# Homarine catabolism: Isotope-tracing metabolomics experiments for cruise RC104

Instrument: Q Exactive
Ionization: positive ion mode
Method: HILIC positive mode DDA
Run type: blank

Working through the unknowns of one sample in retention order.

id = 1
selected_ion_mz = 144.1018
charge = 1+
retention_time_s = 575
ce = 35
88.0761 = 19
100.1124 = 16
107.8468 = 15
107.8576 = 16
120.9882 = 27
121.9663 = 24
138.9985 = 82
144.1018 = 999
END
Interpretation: Best ion formula, uncertain: C7H14NO2+.

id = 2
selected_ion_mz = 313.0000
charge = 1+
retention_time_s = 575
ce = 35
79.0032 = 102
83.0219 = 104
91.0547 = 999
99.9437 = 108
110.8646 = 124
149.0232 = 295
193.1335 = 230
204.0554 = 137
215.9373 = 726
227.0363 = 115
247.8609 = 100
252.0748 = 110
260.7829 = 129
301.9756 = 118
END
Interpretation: Small ions: 149.0232 C8H5O3+, 91.0547 C7H7+.

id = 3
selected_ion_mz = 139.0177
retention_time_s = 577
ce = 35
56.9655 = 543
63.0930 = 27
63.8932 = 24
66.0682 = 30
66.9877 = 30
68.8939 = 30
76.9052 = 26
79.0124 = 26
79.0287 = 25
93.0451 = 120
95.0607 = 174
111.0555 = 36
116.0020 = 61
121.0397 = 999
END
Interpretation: Probably not a sample metabolite as such: calcium adduct ion, CaC4H7N2O+. A better scan would help confirm this.

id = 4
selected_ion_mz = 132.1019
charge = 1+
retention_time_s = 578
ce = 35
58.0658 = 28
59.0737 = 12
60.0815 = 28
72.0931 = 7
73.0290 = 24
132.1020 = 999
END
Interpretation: Likely Beta-alanine betaine, C[N+](C)(C)CCC(=O)[O-] or a close isomer (C6H13NO2, [M+H]+). Likely class: Organonitrogen compounds.
Peaks: m/z 58.0658 C3H8N+ dimethyliminium; m/z 60.0815 C3H10N+ protonated trimethylamine; m/z 73.0290 C3H5O2+ (C3H9N lost); m/z 132.1020 C6H14NO2+ precursor
Candidates for C6H13NO2 [M+H]+, with the chance of each: Beta-alanine betaine, C[N+](C)(C)CCC(=O)[O-]: 0.76; other: 0.24

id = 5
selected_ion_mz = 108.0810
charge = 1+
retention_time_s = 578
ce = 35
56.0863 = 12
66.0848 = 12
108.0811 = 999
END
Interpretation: Best ion formula, uncertain: C7H10N+. May be an in-source fragment.

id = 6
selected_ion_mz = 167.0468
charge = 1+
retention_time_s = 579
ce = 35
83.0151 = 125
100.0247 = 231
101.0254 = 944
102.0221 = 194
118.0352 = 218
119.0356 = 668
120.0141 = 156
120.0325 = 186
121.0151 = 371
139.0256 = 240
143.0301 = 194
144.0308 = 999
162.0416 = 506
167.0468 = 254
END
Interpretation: No confident match or formula. The spectrum may be mixed.

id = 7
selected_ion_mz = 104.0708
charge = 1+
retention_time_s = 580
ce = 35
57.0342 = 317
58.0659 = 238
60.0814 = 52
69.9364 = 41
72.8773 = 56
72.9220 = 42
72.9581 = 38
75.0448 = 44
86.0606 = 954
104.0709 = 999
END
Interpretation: Likely 3-aminoisobutanoic acid, CC(CN)C(=O)O (C4H9NO2, [M+H]+).
Peaks: m/z 57.0342 C3H5O+ (CH5NO lost); m/z 58.0659 C3H8N+ (CH2O2 lost); m/z 60.0814 C3H10N+ (CO2 lost); m/z 75.0448 C3H7O2+ (CH3N lost); m/z 86.0606 C4H8NO+ (H2O lost); m/z 104.0709 C4H10NO2+ precursor
Candidates for C4H9NO2 [M+H]+, with the chance of each: 3-aminoisobutanoic acid, CC(CN)C(=O)O: 0.79; other: 0.21

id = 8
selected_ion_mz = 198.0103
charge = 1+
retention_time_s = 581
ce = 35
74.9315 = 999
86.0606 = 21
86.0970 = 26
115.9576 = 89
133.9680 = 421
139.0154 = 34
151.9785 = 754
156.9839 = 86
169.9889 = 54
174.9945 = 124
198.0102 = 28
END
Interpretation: Reads as inorganic or metal-containing ion.

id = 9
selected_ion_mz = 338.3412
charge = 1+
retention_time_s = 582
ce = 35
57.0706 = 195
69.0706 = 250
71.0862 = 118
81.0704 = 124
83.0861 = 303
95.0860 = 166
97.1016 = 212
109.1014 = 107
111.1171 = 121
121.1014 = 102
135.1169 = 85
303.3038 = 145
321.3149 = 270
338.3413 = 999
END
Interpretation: C22H44NO+; most likely C22H43NO as [M+H]+. No structure assigned. Likely class: Fatty Acyls.
Peaks: m/z 57.0706 C4H9+; m/z 69.0706 C5H9+; m/z 71.0862 C5H11+; m/z 81.0704 C6H9+; m/z 83.0861 C6H11+; m/z 95.0860 C7H11+; m/z 97.1016 C7H13+; m/z 109.1014 C8H13+; m/z 111.1171 C8H15+; m/z 121.1014 C9H13+; m/z 135.1169 C10H15+; m/z 338.3413 C22H44NO+ precursor

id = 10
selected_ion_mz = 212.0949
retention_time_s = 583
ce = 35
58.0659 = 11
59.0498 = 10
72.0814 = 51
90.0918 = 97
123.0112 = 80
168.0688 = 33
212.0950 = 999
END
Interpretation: Composition C7H18NO4S+; not identified further. Likely class: Organic sulfonic acids and derivatives.
Peaks: m/z 58.0659 C3H8N+ (C4H10O4S lost); m/z 59.0498 C3H7O+ (C4H11NO3S lost); m/z 72.0814 C4H10N+ (C3H8O4S lost); m/z 90.0918 C4H12NO+ (C3H6O3S lost); m/z 123.0112 C3H7O3S+ (C4H11NO lost); m/z 168.0688 C5H14NO3S+ (C2H4O lost); m/z 212.0950 C7H18NO4S+ precursor
Candidates for C7H17NO4S [M+H]+, with the chance of each: C[N+](C)(CCO)CCCS(=O)(=O)[O-]: 0.30; other: 0.70

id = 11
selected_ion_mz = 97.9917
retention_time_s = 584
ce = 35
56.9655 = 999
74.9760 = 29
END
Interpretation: Reads as inorganic or metal-containing ion. A better scan would help confirm this.

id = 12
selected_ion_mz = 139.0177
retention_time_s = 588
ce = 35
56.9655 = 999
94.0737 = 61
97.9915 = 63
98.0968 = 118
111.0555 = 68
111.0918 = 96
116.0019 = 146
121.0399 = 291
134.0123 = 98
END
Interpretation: Reads as inorganic or metal-containing ion.

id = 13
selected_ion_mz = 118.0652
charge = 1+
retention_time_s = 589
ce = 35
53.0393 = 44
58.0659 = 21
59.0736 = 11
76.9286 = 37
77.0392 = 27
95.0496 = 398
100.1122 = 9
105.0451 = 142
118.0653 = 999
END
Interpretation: Best ion formula, uncertain: C8H8N+.

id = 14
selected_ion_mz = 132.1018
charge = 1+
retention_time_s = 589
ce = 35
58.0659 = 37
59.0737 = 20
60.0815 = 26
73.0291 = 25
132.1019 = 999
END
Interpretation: Likely Beta-alanine betaine, C[N+](C)(C)CCC(=O)[O-] or a close isomer (C6H13NO2, [M+H]+). Likely class: Organonitrogen compounds.
Peaks: m/z 58.0659 C3H8N+ dimethyliminium; m/z 60.0815 C3H10N+ protonated trimethylamine; m/z 73.0291 C3H5O2+ (C3H9N lost); m/z 132.1019 C6H14NO2+ precursor
Candidates for C6H13NO2 [M+H]+, with the chance of each: Beta-alanine betaine, C[N+](C)(C)CCC(=O)[O-]: 0.76; other: 0.24

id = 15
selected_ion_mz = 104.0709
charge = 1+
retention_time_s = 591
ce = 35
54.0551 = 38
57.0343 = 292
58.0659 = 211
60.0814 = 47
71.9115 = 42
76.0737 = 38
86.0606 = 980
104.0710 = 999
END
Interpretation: Likely 3-aminoisobutanoic acid, CC(CN)C(=O)O (C4H9NO2, [M+H]+).
Peaks: m/z 57.0343 C3H5O+ (CH5NO lost); m/z 58.0659 C3H8N+ (CH2O2 lost); m/z 60.0814 C3H10N+ (CO2 lost); m/z 86.0606 C4H8NO+ (H2O lost); m/z 104.0710 C4H10NO2+ precursor
Candidates for C4H9NO2 [M+H]+, with the chance of each: 3-aminoisobutanoic acid, CC(CN)C(=O)O: 0.80; other: 0.20

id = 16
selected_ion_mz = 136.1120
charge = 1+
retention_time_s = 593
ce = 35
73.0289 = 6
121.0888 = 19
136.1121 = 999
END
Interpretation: Composition C9H14N+; not identified further. A better scan would help confirm this.
Peaks: m/z 121.0888 C8H11N+•; m/z 136.1121 C9H14N+ precursor

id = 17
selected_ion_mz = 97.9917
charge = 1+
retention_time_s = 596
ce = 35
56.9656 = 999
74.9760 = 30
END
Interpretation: Reads as inorganic or metal-containing ion.

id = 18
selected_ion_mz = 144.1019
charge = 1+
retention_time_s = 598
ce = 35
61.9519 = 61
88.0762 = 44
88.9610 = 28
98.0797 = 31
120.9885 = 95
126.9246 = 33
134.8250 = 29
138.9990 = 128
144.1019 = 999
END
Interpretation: Composition C7H14NO2+; not identified further.

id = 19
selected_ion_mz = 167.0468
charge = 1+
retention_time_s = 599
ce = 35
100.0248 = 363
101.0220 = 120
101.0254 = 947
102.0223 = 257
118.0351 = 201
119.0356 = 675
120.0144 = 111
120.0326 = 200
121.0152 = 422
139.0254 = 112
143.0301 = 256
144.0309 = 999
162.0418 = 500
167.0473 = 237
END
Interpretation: Best ion formula, uncertain: C7H12KO2+. This ion alone may not settle the call. Much of the strong signal is not assigned to this ion. The spectrum may be mixed.

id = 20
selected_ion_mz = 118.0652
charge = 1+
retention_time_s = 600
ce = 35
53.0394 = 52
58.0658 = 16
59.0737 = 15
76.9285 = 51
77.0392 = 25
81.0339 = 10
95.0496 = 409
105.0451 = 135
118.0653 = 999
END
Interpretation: Best ion formula, uncertain: C8H8N+.

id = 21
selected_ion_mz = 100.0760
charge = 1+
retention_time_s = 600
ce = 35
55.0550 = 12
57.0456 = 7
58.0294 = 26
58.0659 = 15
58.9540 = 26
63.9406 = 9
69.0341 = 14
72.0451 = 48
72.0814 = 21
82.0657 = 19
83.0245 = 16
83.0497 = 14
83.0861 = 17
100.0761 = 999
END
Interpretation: C5H10NO+; most likely C5H9NO as [M+H]+. No structure assigned.
Peaks: m/z 55.0550 C4H7+ (CH3NO lost); m/z 58.0294 C2H4NO+ (C3H6 lost); m/z 58.0659 C3H8N+ (C2H2O lost); m/z 69.0341 C4H5O+ (CH5N lost); m/z 72.0451 C3H6NO+ (C2H4 lost); m/z 72.0814 C4H10N+ (CO lost); m/z 82.0657 C5H8N+ (H2O lost); m/z 83.0497 C5H7O+ (NH3 lost); m/z 100.0761 C5H10NO+ precursor
Candidates for C5H9NO [M+H]+, with the chance of each: Butyl isocyanate, CCCCN=C=O: 0.16; 4-ethylazetidin-2-one, CCC1CC(=O)N1: 0.07; other: 0.77

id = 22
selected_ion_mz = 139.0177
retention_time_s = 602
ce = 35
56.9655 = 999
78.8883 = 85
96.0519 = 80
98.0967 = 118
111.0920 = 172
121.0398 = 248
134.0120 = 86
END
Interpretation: Reads as inorganic or metal-containing ion.

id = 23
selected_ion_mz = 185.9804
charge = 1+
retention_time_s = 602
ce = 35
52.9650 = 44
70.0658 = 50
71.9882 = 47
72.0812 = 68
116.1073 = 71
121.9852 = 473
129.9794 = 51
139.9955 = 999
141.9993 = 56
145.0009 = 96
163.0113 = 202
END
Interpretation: Not annotated. The spectrum may be mixed.

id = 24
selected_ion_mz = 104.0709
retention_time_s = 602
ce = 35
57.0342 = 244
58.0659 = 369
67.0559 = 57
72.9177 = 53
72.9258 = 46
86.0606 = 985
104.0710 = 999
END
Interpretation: Likely 3-aminoisobutanoic acid, CC(CN)C(=O)O (C4H9NO2, [M+H]+).
Peaks: m/z 57.0342 C3H5O+ (CH5NO lost); m/z 58.0659 C3H8N+ (CH2O2 lost); m/z 86.0606 C4H8NO+ (H2O lost); m/z 104.0710 C4H10NO2+ precursor
Candidates for C4H9NO2 [M+H]+, with the chance of each: 3-aminoisobutanoic acid, CC(CN)C(=O)O: 0.80; other: 0.20

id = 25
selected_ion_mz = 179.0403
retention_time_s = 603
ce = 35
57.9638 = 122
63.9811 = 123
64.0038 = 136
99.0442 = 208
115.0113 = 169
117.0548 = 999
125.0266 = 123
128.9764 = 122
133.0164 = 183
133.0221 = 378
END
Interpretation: Unassigned.

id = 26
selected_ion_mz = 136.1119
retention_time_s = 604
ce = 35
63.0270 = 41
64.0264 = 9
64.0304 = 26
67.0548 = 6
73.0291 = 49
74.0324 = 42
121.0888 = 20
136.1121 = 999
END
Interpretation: Best ion formula, uncertain: C9H14N+.

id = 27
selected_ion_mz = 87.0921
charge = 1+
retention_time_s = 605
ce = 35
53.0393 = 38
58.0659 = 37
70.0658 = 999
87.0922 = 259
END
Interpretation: C4H11N2+; most likely C4H10N2 as [M+H]+. No structure assigned.
Peaks: m/z 70.0658 C4H8N+ (NH3 lost); m/z 87.0922 C4H11N2+ precursor

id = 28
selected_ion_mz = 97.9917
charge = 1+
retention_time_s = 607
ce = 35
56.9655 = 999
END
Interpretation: Reads as inorganic or metal-containing ion. A better scan would help confirm this.

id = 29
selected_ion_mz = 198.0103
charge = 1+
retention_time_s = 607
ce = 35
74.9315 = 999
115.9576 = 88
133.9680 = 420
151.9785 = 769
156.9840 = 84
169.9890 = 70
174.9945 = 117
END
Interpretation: Reads as inorganic or metal-containing ion.
